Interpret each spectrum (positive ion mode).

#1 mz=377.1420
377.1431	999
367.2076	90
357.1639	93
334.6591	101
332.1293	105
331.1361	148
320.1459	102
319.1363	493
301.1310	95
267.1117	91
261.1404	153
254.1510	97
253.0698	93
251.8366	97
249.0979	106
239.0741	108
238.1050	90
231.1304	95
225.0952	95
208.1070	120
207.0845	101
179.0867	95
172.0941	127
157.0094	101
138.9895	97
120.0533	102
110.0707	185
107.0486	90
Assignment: Precursor loses CH2O2 to 331.1361. No confident formula. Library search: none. Elutes at 1.3 min.

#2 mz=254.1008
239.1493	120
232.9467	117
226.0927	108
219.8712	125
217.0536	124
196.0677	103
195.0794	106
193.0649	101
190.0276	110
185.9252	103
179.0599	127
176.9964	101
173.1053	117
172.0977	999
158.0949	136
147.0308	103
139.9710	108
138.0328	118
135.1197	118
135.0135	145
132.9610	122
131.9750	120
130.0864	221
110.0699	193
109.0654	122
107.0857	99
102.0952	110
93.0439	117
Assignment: Formula candidates: C12H16NO5+, score 0.18. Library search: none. Elutes at 1.4 min.

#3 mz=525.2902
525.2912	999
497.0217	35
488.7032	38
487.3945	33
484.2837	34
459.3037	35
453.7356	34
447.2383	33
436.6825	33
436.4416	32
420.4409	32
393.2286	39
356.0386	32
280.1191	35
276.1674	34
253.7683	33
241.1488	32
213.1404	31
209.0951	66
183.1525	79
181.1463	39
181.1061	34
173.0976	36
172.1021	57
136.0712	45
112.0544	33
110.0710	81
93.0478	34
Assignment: Best ion formula, uncertain: C22H46NaO12+. Another ion of the same compound would help confirm this. Elutes at 1.5 min.

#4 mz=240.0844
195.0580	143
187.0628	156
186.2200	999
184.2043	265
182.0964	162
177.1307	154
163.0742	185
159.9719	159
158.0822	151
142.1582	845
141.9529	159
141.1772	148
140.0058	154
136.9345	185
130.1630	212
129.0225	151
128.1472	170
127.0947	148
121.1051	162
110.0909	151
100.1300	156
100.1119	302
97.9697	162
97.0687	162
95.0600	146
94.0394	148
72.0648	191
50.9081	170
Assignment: By mass alone: 100.1119 C6H14N+. No confident formula. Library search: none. Elutes at 1.9 min.

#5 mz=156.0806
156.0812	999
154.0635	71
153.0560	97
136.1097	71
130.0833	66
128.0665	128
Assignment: Best ion formula, uncertain: C11H10N+. Elutes at 19.0 min.

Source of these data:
Instrument: maXis
Run details: run type: blank
Project: Cave Bacteria Metabolic Profiling
Repository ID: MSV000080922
